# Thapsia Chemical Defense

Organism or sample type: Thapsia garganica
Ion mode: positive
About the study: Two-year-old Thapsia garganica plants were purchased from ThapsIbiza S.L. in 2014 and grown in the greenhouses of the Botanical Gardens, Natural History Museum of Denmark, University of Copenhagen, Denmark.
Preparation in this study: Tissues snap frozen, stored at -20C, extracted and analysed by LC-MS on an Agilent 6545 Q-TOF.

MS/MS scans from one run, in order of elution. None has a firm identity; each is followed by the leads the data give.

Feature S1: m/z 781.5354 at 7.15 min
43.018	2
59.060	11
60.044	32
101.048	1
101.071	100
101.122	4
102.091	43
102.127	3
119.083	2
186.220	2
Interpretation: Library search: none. Formula: undetermined. Small ions: 101.071 C4H9N2O+, 60.044 C2H6NO+, 59.060 C2H7N2+.

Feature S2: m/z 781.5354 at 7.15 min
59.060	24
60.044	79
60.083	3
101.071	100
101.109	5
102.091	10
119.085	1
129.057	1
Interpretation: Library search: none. Formula: undetermined. Small ions: 101.071 C4H9N2O+, 60.044 C2H6NO+, 59.060 C2H7N2+.

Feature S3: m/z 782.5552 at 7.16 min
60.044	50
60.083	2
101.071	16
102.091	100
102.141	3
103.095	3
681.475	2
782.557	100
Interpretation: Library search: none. Formula: undetermined. Small ions: 102.091 C5H12NO+, 101.071 C4H9N2O+, 60.044 C2H6NO+.

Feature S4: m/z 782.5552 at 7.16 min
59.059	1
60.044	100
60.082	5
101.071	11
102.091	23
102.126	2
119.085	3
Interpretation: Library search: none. Formula: undetermined. Small ions: 102.091 C5H12NO+, 101.071 C4H9N2O+, 60.044 C2H6NO+.

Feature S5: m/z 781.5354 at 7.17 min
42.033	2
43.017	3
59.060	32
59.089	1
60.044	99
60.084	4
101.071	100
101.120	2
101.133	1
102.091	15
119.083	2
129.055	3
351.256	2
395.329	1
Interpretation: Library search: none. Formula: undetermined. Small ions: 102.091 C5H12NO+, 101.071 C4H9N2O+, 60.044 C2H6NO+, 59.060 C2H7N2+.

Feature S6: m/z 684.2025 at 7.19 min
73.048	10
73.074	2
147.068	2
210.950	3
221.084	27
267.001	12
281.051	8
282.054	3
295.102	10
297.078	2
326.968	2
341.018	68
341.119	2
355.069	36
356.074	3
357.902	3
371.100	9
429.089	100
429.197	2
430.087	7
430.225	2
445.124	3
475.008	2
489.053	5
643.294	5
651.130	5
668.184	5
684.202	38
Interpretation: Likely siloxane background ion.

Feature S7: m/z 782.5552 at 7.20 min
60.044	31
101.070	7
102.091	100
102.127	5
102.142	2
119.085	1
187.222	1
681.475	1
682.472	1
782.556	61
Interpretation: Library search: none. Formula: undetermined. Small ions: 102.127 C6H16N+, 102.091 C5H12NO+, 101.070 C4H9N2O+, 60.044 C2H6NO+.

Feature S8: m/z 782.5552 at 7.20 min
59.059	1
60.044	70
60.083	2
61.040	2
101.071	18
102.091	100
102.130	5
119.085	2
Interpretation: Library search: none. Formula: undetermined. Small ions: 102.091 C5H12NO+, 101.071 C4H9N2O+, 60.044 C2H6NO+.

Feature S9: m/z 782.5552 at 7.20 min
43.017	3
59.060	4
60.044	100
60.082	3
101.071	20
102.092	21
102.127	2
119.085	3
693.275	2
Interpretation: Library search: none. Formula: undetermined. Small ions: 102.092 C5H12NO+, 101.071 C4H9N2O+, 60.044 C2H6NO+.

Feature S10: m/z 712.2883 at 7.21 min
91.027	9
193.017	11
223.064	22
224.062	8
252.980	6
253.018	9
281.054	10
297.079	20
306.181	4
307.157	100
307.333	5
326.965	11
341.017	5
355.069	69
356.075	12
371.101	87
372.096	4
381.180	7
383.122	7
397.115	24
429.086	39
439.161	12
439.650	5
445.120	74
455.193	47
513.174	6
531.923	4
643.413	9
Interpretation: Likely siloxane background ion. This scan alone may not settle the call.

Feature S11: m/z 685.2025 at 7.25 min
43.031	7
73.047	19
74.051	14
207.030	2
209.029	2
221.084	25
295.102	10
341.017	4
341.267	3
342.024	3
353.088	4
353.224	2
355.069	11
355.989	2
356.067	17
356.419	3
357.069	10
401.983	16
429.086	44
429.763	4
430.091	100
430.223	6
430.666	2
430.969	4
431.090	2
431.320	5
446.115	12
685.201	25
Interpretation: Likely siloxane background ion. This scan alone may not settle the call.

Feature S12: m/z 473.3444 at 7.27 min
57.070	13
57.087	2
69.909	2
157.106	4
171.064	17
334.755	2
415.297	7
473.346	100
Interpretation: Best ion formula, uncertain: C24H50NaO7+. This scan alone may not settle the call.
Ranked candidates for C24H50O7 [M+Na]+: Hexaethylene glycol monododecyl ether, CCCCCCCCCCCCOCCOCCOCCOCCOCCOCCO 0.29; none of these 0.71
Assigned peaks: 57.070 C4H9+; 171.064 C8H11O4+; 473.346 C24H50NaO7+ precursor

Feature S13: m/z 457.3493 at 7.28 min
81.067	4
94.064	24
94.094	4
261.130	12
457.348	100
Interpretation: Ion C24H50NaO6+, likely [M+Na]+ of C24H50O6; structure open.

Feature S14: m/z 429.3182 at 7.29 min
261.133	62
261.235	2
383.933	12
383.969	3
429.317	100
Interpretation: Best ion formula, uncertain: C22H46NaO6+. This scan alone may not settle the call.

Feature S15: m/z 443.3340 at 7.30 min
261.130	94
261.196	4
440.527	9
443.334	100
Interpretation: Best ion formula, uncertain: C23H48NaO6+.
Ranked candidates for C23H48O6 [M+Na]+: 2-[2-[2-[2-(2-tridecoxyethoxy)ethoxy]ethoxy]ethoxy]ethanol, CCCCCCCCCCCCCOCCOCCOCCOCCOCCO 0.24; CC(C)CCCCCCCCCCOCCOCCOCCOCCOCCO 0.04; none of these 0.72
Assigned peaks: 261.130 C10H22NaO6+; 443.334 C23H48NaO6+ precursor

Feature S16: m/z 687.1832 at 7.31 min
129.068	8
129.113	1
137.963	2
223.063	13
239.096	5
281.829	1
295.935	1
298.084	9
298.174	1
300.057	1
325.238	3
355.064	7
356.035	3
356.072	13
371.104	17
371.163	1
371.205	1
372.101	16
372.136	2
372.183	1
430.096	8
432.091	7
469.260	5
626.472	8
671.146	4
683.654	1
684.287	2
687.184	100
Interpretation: Likely siloxane background ion. This scan alone may not settle the call.

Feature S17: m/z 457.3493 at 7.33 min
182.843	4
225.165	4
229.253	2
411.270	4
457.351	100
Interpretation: Best ion formula, uncertain: C24H50NaO6+. This scan alone may not settle the call.

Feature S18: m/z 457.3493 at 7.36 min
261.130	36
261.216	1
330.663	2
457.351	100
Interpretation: Best ion formula, uncertain: C24H50NaO6+.
Ranked candidates for C24H50O6 [M+Na]+: CCCCCCCCCCCCCCOCCOCCOCCOCCOCCO 0.35; none of these 0.65
Assigned peaks: 261.130 C10H22NaO6+; 457.351 C24H50NaO6+ precursor

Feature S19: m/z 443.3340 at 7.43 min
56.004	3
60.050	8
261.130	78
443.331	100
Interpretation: Best ion formula, uncertain: C23H48NaO6+. Likely class: Organooxygen compounds.
Ranked candidates for C23H48O6 [M+Na]+: 2-[2-[2-[2-(2-tridecoxyethoxy)ethoxy]ethoxy]ethoxy]ethanol, CCCCCCCCCCCCCOCCOCCOCCOCCOCCO 0.27; CC(C)CCCCCCCCCCOCCOCCOCCOCCOCCO 0.06; CCCCCCCCCC(CCC)OCCOCCOCCOCCOCCO 0.03; none of these 0.64
Assigned peaks: 261.130 C10H22NaO6+; 443.331 C23H48NaO6+ precursor
